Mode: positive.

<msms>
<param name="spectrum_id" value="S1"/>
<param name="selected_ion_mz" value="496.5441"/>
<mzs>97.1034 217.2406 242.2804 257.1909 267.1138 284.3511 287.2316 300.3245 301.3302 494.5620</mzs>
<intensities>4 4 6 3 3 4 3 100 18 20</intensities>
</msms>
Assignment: Ion formula probably C33H70NO+. This scan alone may not settle the call. It comes off at 699 s.

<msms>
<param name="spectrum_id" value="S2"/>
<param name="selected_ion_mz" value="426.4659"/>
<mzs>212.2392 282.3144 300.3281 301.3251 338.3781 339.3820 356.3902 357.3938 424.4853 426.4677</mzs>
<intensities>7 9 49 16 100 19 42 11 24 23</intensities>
<ion>"C14H30N+" "" "C19H42NO+ (loss of C9H18)" "" "C23H48N+ (loss of C5H12O)" "" "C23H50NO+ (loss of C5H10)" "" "" "C28H60NO+ (precursor)"</ion>
</msms>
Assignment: The ion is C28H60NO+. Class: Organonitrogen compounds. This scan alone may not settle the call. It comes off at 701 s.

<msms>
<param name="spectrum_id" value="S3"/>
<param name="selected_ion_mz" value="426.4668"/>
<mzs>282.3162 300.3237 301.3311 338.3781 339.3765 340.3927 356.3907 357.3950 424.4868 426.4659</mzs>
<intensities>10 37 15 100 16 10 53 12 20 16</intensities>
<ion>"C19H40N+ (loss of C9H20O)" "" "" "C23H48N+ (loss of C5H12O)" "" "C23H50N+ (loss of C5H10O)" "C23H50NO+ (loss of C5H10)" "" "" "C28H60NO+ (precursor)"</ion>
</msms>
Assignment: The ion is C28H60NO+. Class: Organonitrogen compounds. This scan alone may not settle the call. It comes off at 702 s.

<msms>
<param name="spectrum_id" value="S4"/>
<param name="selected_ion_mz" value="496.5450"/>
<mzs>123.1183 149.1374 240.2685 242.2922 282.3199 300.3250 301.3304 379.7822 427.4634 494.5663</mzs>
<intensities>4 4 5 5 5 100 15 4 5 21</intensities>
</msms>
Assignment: Ion formula probably C33H70NO+. This scan alone may not settle the call. It comes off at 704 s.

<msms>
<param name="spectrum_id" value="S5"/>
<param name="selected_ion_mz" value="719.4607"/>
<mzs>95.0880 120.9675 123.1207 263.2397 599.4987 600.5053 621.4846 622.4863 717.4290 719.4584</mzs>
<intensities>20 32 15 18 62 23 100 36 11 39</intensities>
<ion>"" "" "" "C18H31O+" "" "" "C39H66NaO4+ (loss of H3PO4)" "" "" "C39H69NaO8P+ (precursor)"</ion>
</msms>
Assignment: Probably PA 36:4, C39H69O8P, as [M+Na]+. This scan alone may not settle the call. It comes off at 706 s.

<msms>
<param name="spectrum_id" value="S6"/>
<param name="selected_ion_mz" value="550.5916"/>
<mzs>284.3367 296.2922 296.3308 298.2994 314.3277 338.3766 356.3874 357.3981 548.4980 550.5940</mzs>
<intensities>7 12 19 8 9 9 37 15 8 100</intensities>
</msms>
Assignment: Ion formula probably C37H76NO+. It comes off at 719 s.

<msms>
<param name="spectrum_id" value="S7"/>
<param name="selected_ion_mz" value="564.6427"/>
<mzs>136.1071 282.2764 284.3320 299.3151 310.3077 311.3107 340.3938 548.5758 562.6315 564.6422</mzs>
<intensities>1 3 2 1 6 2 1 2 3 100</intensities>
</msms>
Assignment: Ion formula probably C39H82N+. It comes off at 721 s.

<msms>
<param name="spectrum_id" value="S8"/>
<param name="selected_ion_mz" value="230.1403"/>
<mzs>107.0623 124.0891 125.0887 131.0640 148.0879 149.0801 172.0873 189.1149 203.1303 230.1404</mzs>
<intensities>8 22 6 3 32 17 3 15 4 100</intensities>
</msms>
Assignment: Ion formula probably C12H16N5+. The call may need more than this one scan. It comes off at 736 s.

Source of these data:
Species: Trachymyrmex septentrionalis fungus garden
Mass spectrometer: maXis
Sample: material: fungus garden; method: C18 reversed phase, ESI positive, maXis Q-TOF; extract: dichloromethane:methanol 2:1
Title: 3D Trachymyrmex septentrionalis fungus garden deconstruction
